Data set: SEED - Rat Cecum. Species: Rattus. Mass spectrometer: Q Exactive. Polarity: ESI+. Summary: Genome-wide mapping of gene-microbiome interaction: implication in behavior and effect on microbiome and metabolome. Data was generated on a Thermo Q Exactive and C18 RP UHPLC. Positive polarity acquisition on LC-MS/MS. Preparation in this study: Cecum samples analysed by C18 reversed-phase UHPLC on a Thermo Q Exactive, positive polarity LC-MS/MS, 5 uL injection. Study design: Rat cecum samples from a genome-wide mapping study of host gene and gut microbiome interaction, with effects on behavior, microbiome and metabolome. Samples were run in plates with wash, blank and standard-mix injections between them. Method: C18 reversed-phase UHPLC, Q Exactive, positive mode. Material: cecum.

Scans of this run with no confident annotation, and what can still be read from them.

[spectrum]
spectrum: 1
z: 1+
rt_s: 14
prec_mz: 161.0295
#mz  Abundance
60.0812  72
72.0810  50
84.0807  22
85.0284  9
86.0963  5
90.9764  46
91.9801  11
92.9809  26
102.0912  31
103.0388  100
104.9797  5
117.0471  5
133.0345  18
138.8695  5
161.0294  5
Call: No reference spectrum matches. No formula scored well. Precursor loses CO to 133.0345.

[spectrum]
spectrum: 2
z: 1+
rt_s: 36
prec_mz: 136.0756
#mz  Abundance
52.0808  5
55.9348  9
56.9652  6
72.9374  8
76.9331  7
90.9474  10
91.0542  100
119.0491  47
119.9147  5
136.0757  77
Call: The ion is C8H10NO+. This scan alone may not settle the call.
Peak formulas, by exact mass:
136.0757 = precursor
119.0491 = C8H7O+ (loss of NH3)
91.0542 = C7H7+ (loss of CH3NO)

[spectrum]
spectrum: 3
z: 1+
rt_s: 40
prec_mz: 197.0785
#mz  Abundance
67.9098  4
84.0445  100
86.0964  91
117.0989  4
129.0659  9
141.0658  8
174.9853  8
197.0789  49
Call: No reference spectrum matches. No formula scored well. Low-mass fragments fit 141.0658 C6H9N2O2+, 129.0659 C5H9N2O2+.

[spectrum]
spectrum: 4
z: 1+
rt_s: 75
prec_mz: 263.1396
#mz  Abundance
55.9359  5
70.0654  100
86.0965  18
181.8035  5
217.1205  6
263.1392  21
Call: Tentatively Prolylyphenylalanine, O=C(O)C(Cc1ccccc1)NC(=O)C1CCCN1 or a related isomer (C14H18N2O3, [M+H]+). Likely class: Carboxylic acids and derivatives. This scan alone may not settle the call.
Chance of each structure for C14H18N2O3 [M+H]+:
Prolylyphenylalanine, O=C(O)C(Cc1ccccc1)NC(=O)C1CCCN1 0.64
none of these 0.36
Peak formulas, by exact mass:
263.1392 = precursor
86.0965 = C5H12N+
70.0654 = C4H8N+

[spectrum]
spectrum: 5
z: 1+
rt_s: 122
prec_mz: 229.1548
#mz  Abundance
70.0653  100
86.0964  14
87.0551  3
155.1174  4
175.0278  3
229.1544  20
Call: Ion formula probably C11H21N2O3+. Likely class: Carboxylic acids and derivatives.
Chance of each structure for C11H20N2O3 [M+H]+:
Pro-ile, CCC(C)C(NC(=O)C1CCCN1)C(=O)O 0.35
none of these 0.65
Peak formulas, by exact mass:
229.1544 = precursor
155.1174 = C8H15N2O+ (loss of C3H6O2)
86.0964 = C5H12N+
70.0653 = C4H8N+

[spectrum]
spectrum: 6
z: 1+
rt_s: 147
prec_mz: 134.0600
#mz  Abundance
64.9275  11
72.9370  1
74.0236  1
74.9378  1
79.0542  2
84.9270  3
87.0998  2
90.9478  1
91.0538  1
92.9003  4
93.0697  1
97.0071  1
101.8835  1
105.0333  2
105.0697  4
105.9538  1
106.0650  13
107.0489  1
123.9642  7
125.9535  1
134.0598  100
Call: Ion formula probably C8H8NO+.

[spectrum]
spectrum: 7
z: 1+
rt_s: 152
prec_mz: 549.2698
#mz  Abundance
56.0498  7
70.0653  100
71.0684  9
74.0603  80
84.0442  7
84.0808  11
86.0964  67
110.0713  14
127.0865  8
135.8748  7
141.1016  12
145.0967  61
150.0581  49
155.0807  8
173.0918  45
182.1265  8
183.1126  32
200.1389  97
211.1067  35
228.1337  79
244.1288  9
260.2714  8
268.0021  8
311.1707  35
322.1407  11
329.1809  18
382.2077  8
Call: Ion formula probably C30H37N4O6+. This ion alone may not settle the call.
Peak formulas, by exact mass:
329.1809 = C14H25N4O5+
311.1707 = C14H23N4O4+
244.1288 = C10H18N3O4+
228.1337 = C10H18N3O3+
211.1067 = C10H15N2O3+
200.1389 = C9H18N3O2+
183.1126 = C9H15N2O2+
173.0918 = C7H13N2O3+
155.0807 = C7H11N2O2+
145.0967 = C6H13N2O2+
141.1016 = C7H13N2O+
127.0865 = C6H11N2O+
110.0713 = C5H8N3+
86.0964 = C5H12N+
84.0808 = C5H10N+
84.0442 = C4H6NO+
74.0603 = C3H8NO+
70.0653 = C4H8N+
56.0498 = C3H6N+

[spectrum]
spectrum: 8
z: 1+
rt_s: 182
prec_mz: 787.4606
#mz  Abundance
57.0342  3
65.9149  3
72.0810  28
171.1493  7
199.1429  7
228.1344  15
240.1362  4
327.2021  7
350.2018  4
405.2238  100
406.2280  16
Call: Ion formula probably C42H68NaO12+.
Peak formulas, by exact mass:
405.2238 = C21H34NaO6+
327.2021 = C14H31O8+

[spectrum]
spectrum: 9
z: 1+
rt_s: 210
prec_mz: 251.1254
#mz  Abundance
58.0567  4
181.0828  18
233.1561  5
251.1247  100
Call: Ion formula probably C12H20NaO4+.
Peak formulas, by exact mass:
251.1247 = precursor
181.0828 = C8H14NaO3+ (loss of C4H6O)

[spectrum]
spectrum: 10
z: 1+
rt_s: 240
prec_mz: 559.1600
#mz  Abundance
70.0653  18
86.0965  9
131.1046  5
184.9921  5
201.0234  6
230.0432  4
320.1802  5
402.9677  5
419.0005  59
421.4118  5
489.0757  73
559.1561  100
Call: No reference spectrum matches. No formula scored well. Low-mass fragments fit 86.0965 C5H12N+, 70.0653 C4H8N+. Commonly read as 70.0653 (proline immonium), though other structures fit.

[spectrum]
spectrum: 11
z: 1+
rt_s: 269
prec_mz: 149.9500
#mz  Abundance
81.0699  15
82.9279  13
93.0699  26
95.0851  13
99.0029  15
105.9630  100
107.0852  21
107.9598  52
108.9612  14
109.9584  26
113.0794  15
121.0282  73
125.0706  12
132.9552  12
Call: Likely inorganic or metal-containing ion.

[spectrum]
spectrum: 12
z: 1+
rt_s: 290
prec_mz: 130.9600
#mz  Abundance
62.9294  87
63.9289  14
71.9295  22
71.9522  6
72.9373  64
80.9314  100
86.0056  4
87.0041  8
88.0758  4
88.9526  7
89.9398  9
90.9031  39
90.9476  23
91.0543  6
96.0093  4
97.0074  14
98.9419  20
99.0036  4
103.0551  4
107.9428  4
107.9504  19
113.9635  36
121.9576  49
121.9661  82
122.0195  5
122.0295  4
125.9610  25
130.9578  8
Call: Likely inorganic or metal-containing ion.

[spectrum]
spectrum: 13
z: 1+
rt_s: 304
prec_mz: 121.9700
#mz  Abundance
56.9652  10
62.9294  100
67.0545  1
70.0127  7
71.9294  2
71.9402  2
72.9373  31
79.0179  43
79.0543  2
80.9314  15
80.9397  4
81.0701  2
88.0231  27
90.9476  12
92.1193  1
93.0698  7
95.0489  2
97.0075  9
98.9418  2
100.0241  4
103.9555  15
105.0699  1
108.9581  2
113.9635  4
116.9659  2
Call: Likely inorganic or metal-containing ion.

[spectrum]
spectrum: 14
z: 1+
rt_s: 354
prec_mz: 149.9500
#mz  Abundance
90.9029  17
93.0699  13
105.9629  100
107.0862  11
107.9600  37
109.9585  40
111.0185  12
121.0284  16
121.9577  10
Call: Likely inorganic or metal-containing ion.

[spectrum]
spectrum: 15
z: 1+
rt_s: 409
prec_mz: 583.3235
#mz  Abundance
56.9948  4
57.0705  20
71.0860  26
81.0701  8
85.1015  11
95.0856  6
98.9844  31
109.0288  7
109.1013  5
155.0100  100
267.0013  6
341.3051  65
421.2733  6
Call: Probably LPI 18:0, C27H53O12P, as [M+H-H2O]+.
Peak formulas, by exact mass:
341.3051 = C21H41O3+
155.0100 = C3H8O5P+
109.1013 = C8H13+
109.0288 = C6H5O2+
98.9844 = H4O4P+
95.0856 = C7H11+
85.1015 = C6H13+
81.0701 = C6H9+
71.0860 = C5H11+
57.0705 = C4H9+

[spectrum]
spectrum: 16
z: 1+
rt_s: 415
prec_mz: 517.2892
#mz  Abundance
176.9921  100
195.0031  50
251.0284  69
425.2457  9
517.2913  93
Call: Tentatively the lipid LPG O-18:2 (C24H47O8P, [M+Na]+).
Peak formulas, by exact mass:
517.2913 = precursor
425.2457 = C23H38O5P+ (loss of CH9NaO3)
251.0284 = C6H13NaO7P+
195.0031 = C3H9NaO6P+
176.9921 = C3H7NaO5P+

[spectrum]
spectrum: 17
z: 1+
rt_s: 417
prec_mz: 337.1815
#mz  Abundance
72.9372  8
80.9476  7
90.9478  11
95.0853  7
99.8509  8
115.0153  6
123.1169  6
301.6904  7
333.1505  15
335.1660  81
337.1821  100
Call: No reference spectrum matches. No formula scored well. Low-mass fragments fit 123.1169 C9H15+, 95.0853 C7H11+.

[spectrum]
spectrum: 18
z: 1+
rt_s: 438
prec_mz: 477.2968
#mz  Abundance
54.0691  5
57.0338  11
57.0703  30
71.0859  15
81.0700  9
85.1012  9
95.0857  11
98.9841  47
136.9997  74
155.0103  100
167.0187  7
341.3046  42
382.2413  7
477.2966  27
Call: Ion formula probably C24H46O7P+. This ion alone may not settle the call.
Peak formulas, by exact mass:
477.2966 = precursor
341.3046 = C21H41O3+
155.0103 = C3H8O5P+
136.9997 = C3H6O4P+
98.9841 = H4O4P+
95.0857 = C7H11+
85.1012 = C6H13+
81.0700 = C6H9+
71.0859 = C5H11+
57.0703 = C4H9+
57.0338 = C3H5O+

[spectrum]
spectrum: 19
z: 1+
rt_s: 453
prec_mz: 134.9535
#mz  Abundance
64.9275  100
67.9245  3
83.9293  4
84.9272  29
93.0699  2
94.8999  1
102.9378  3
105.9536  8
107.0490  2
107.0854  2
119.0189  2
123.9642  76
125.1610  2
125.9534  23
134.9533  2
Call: Likely inorganic or metal-containing ion.
